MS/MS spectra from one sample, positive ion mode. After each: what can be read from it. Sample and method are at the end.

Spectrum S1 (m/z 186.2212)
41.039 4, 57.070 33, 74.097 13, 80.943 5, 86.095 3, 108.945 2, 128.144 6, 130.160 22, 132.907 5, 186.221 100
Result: Best ion formula, uncertain: C12H28N+. The call may need more than this one scan. (p = 0.84).
Peak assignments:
  41.039 C3H5+
  57.070 C4H9+
  74.097 C4H12N+
  186.221 C12H28N+ (precursor)

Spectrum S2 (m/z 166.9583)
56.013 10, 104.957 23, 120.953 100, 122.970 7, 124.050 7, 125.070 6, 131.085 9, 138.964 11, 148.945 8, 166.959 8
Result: Reads as inorganic or metal-containing ion. (p = 0.80).

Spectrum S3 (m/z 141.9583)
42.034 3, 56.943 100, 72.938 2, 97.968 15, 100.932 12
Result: Reads as inorganic or metal-containing ion. (p = 0.80).

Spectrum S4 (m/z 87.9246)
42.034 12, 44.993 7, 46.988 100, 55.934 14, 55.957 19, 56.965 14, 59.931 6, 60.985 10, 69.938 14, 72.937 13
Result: Reads as inorganic or metal-containing ion. (p = 0.80).

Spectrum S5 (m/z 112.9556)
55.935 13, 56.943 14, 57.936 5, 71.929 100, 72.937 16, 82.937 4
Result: Reads as inorganic or metal-containing ion. (p = 0.80).

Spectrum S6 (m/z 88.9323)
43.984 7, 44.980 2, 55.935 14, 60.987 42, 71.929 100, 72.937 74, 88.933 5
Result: Reads as inorganic or metal-containing ion. (p = 0.80).

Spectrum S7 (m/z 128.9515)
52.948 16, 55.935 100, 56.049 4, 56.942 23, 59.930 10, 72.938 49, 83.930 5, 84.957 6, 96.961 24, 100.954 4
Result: Reads as inorganic or metal-containing ion. (p = 0.80).

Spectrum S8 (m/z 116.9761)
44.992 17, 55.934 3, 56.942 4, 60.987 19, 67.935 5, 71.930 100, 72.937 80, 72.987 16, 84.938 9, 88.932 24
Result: Reads as inorganic or metal-containing ion. (p = 0.80).

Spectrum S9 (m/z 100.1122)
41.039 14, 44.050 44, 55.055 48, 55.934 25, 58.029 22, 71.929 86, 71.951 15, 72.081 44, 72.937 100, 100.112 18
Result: C6H14N+; most likely C6H13N as [M+H]+. No structure assigned. Some main peaks are unassigned, so the spectrum may be mixed.

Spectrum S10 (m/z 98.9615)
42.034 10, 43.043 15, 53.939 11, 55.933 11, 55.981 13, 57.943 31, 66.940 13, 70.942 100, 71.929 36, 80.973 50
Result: Reads as inorganic or metal-containing ion. (p = 0.80).

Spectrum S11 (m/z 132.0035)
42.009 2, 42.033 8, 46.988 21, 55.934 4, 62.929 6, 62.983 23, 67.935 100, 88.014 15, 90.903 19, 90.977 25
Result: Reads as inorganic or metal-containing ion. (p = 0.80).

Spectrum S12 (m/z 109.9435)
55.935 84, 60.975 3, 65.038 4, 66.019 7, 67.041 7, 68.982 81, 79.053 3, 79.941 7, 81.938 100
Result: Reads as inorganic or metal-containing ion. (p = 0.80).

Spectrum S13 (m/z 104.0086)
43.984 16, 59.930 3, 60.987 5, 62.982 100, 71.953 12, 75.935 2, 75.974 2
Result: Reads as inorganic or metal-containing ion. (p = 0.80).

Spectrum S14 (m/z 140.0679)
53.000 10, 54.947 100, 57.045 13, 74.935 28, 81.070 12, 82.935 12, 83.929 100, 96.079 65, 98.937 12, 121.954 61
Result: Best ion formula, uncertain: C5H11NNaO2+. The call may need more than this one scan. Some main peaks are unassigned, so the spectrum may be mixed.

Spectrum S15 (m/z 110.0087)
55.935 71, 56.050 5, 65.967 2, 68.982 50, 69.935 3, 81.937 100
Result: Reads as inorganic or metal-containing ion. (p = 0.80).

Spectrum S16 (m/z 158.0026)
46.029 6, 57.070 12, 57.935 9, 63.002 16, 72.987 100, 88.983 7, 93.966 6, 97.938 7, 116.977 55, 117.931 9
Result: Reads as inorganic or metal-containing ion. (p = 0.80).

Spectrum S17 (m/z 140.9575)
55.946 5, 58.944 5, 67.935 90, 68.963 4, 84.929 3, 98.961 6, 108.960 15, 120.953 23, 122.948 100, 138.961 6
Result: Reads as inorganic or metal-containing ion. (p = 0.80).

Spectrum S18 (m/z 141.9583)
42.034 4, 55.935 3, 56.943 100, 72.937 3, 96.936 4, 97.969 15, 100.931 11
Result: Reads as inorganic or metal-containing ion. (p = 0.80).

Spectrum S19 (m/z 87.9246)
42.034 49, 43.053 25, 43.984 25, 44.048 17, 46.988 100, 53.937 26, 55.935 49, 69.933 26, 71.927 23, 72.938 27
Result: Reads as inorganic or metal-containing ion. (p = 0.80).

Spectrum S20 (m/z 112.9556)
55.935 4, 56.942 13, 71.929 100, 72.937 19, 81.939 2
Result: Reads as inorganic or metal-containing ion. (p = 0.80).

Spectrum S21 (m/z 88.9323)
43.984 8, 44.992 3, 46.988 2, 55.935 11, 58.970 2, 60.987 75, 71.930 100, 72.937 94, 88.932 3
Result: Reads as inorganic or metal-containing ion. (p = 0.80).

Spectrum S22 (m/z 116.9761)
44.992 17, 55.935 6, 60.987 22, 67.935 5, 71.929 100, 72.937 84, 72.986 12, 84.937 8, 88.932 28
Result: Reads as inorganic or metal-containing ion. (p = 0.80).

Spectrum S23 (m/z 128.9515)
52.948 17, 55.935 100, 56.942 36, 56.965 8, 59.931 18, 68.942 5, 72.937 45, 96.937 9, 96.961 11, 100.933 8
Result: Reads as inorganic or metal-containing ion. (p = 0.80).

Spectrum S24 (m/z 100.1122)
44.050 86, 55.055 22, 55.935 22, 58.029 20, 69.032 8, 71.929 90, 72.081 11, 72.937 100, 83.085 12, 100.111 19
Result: C6H14N+; most likely C6H13N as [M+H]+. No structure assigned. Some main peaks are unassigned, so the spectrum may be mixed.

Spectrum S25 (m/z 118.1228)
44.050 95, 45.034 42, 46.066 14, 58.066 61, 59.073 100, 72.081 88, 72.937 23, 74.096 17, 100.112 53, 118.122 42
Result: Likely N,N-Diethylethanolamine, CCN(CC)CCO (C6H15NO, [M+H]+). Class: Organonitrogen compounds. (p = 0.79).
Candidates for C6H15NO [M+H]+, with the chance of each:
  N,N-Diethylethanolamine, CCN(CC)CCO 79%
  other 21%
Peak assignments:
  44.050 C2H6N+ (loss of C4H10O)
  45.034 C2H5O+ (loss of C4H11N)
  46.066 C2H8N+ (loss of C4H8O)
  58.066 C3H8N+ (loss of C3H8O)
  72.081 C4H10N+ (loss of C2H6O)
  74.096 C4H12N+ (loss of C2H4O)
  100.112 C6H14N+ (loss of H2O)
  118.122 C6H16NO+ (precursor)

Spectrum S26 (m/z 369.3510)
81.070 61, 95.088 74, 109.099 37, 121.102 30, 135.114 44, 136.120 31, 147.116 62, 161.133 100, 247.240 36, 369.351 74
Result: Ion formula C27H45+; adduct and structure open.

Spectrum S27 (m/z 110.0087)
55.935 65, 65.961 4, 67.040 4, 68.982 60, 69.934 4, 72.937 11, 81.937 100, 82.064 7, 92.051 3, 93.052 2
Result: Reads as inorganic or metal-containing ion. (p = 0.80).

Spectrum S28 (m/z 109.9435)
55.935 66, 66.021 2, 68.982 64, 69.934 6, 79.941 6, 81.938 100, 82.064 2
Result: Reads as inorganic or metal-containing ion. (p = 0.80).

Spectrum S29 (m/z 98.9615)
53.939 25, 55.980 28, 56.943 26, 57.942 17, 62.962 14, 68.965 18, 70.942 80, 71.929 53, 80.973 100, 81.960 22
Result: Reads as inorganic or metal-containing ion. (p = 0.80).

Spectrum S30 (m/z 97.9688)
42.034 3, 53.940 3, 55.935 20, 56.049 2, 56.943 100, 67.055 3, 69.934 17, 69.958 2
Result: Reads as inorganic or metal-containing ion. (p = 0.80).

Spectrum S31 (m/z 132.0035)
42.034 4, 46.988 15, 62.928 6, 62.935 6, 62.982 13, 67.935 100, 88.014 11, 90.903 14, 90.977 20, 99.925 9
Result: Reads as inorganic or metal-containing ion. (p = 0.80).

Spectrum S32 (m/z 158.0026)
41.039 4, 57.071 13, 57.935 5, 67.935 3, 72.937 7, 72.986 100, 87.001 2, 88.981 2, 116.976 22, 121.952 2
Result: Reads as inorganic or metal-containing ion. (p = 0.80).

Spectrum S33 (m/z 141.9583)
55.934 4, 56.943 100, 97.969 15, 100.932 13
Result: Reads as inorganic or metal-containing ion. (p = 0.80).

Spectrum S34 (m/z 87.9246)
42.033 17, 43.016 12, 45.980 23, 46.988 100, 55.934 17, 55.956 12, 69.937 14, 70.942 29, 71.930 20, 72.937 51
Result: Reads as inorganic or metal-containing ion. (p = 0.80).

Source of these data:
Organism: Homo sapiens
Acquired on: 6545 Q-TOF LC/MS
Study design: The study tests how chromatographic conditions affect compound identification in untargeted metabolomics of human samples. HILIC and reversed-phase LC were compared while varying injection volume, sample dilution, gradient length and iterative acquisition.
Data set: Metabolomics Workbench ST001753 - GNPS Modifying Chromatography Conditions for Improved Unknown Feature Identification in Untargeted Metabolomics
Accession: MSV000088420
